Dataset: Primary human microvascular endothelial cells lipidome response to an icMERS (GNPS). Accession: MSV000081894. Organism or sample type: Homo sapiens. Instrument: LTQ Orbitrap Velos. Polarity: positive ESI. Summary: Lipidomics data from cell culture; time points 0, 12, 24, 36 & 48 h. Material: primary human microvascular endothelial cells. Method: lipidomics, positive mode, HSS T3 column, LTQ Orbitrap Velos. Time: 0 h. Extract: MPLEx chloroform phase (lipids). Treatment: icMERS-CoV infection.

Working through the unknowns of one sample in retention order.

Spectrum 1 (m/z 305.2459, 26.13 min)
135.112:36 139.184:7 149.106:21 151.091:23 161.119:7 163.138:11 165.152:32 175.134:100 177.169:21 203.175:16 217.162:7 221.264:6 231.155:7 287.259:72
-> Ion formula probably C20H33O2+. A better scan would help confirm this. Some main peaks are unassigned, so the spectrum may be mixed.

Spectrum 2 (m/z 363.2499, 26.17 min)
95.085:16[C7H11+] 97.100:11[C7H13+] 109.101:30[C8H13+] 111.116:10[C8H15+] 121.101:20[C9H13+] 123.116:26[C9H15+] 135.117:11[C10H15+] 137.096:24[C9H13O+] 137.132:16[C10H17+] 139.000:56[C4H4NaO4+] 149.023:49 251.125:100[C12H20NaO4+] 251.197:25[C14H28NaO2+] 363.250:70[C20H36NaO4+ precursor]
-> Ion formula probably C20H36NaO4+. This spectrum alone may not be enough to confirm it.

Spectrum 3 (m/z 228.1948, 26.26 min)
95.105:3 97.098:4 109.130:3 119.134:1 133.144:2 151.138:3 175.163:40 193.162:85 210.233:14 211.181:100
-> The ion is C13H26NO2+. A better scan would help confirm this. Some main peaks are unassigned, so the spectrum may be mixed.

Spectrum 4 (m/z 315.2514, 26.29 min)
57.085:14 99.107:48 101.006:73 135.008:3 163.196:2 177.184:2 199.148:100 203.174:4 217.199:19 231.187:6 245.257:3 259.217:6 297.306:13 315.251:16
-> The ion is C18H35O4+. A better scan would help confirm this. Some main peaks are unassigned, so the spectrum may be mixed.

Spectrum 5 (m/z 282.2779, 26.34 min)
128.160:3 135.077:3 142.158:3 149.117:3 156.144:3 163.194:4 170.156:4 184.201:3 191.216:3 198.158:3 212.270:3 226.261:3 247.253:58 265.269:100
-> The ion is C18H36NO+. A better scan would help confirm this. Some main peaks are unassigned, so the spectrum may be mixed.

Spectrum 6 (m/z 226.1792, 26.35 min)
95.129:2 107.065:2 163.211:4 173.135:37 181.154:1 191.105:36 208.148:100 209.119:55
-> The ion is C13H24NO2+. A better scan would help confirm this. Some main peaks are unassigned, so the spectrum may be mixed.

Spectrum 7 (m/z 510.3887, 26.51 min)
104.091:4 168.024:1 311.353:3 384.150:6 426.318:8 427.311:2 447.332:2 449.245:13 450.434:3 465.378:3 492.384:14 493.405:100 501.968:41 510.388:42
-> The ion is C26H57NO6P+. A better scan would help confirm this. Some main peaks are unassigned, so the spectrum may be mixed.

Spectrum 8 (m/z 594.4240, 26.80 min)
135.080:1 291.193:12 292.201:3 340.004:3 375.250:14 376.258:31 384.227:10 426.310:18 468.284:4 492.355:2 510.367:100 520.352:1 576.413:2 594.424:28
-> Ranked ion formulas (unconfirmed): C36H56N3O4+, score 0.31. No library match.

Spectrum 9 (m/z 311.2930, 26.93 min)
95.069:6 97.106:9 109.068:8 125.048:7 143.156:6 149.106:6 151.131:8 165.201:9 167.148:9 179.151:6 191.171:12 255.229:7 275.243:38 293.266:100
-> Ion formula probably C20H39O2+. Some main peaks are unassigned, so the spectrum may be mixed.

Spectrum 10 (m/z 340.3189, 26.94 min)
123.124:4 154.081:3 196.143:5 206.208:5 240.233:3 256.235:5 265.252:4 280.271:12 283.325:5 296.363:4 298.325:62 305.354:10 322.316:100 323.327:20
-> The ion is C21H42NO2+. A better scan would help confirm this.

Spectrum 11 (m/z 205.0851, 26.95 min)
107.085:13[C8H11+ loss of C4H2O3] 121.100:28[C9H13+ loss of C3O3] 128.920:11 135.080:100[C9H11O+ loss of C3H2O2] 135.117:27 142.055:11 149.060:19 149.095:20[C10H13O+ loss of C2O2] 149.132:25 163.112:17 177.090:17[C11H13O2+ loss of CO] 177.127:26 192.802:11 205.086:44[C12H13O3+ precursor]
-> Ion formula probably C12H13O3+.

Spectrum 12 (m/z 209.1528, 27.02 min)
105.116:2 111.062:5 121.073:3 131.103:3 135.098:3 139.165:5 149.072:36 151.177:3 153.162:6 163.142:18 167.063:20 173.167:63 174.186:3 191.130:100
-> The ion is C13H21O2+. A better scan would help confirm this. Some main peaks are unassigned, so the spectrum may be mixed.

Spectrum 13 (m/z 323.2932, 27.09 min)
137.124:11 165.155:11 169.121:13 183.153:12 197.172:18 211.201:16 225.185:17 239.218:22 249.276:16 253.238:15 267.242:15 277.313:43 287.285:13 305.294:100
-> The ion is C21H39O2+. A better scan would help confirm this. Some main peaks are unassigned, so the spectrum may be mixed.

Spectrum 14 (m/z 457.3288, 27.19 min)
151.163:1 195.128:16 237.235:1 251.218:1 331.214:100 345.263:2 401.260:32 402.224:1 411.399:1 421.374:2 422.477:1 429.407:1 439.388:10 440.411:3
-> Ion formula probably C29H45O4+. A better scan would help confirm this. Some main peaks are unassigned, so the spectrum may be mixed.

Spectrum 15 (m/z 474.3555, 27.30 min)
332.222:1 362.261:1 363.292:2 402.357:1 417.444:3 418.276:7 419.252:32 420.112:1 457.409:17 458.326:100[C28H44NO4+ loss of CH4]
-> Ion formula probably C29H48NO4+. A better scan would help confirm this.

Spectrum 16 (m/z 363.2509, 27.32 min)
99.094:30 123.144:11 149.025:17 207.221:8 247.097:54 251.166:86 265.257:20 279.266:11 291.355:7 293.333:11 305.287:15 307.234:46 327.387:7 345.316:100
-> The ion is C20H36NaO4+. A better scan would help confirm this.

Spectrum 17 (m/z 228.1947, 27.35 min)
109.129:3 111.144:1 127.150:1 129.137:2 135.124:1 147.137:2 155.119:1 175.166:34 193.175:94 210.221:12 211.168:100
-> The ion is C13H26NO2+. A better scan would help confirm this. Some main peaks are unassigned, so the spectrum may be mixed.

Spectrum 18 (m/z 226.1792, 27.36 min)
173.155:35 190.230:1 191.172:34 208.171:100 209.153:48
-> The ion is C13H24NO2+.

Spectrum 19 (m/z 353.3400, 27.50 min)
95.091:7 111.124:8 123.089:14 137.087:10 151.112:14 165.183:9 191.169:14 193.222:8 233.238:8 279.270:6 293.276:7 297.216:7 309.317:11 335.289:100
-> The ion is C23H45O2+. A better scan would help confirm this. Some main peaks are unassigned, so the spectrum may be mixed.

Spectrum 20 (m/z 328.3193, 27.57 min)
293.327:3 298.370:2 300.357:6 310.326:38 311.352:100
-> The ion is C20H42NO2+. Some main peaks are unassigned, so the spectrum may be mixed.

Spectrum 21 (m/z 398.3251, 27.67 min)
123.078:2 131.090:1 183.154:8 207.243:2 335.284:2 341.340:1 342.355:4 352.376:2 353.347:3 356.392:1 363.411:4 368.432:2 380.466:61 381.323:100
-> Ion formula probably C23H44NO4+.

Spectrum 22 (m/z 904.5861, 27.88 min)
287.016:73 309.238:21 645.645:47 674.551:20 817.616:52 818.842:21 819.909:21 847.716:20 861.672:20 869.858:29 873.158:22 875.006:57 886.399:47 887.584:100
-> Ion formula probably C47H87NO13P+.

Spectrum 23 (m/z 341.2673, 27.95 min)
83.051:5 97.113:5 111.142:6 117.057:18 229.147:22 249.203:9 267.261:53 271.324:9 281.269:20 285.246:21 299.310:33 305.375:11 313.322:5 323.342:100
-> The ion is C20H37O4+. A better scan would help confirm this. Some main peaks are unassigned, so the spectrum may be mixed.

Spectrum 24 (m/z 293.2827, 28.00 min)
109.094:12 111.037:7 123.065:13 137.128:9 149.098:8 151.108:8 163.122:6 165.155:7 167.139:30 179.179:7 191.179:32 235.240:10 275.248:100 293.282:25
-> The ion is C20H37O+. A better scan would help confirm this. Some main peaks are unassigned, so the spectrum may be mixed.

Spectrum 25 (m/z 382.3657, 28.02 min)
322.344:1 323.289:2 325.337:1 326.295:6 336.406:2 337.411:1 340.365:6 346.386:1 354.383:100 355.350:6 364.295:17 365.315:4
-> The ion is C24H48NO2+. A better scan would help confirm this.

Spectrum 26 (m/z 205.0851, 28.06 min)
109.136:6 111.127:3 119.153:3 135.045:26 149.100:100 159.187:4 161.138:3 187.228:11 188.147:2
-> The ion is C12H13O3+. A better scan would help confirm this. Some main peaks are unassigned, so the spectrum may be mixed.

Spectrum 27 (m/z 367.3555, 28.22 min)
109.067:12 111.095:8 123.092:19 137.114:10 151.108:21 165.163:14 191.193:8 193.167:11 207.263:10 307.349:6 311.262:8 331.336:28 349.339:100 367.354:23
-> Ion formula probably C24H47O2+. Some main peaks are unassigned, so the spectrum may be mixed.

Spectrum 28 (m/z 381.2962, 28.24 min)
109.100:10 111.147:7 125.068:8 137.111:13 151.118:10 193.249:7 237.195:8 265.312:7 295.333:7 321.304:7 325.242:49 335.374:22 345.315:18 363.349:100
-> Ion formula probably C21H42NaO4+. A better scan would help confirm this.

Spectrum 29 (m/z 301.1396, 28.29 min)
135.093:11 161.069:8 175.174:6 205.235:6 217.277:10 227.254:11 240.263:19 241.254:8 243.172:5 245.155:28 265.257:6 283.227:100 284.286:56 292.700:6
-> Ion formula probably C16H22NaO4+. A better scan would help confirm this.
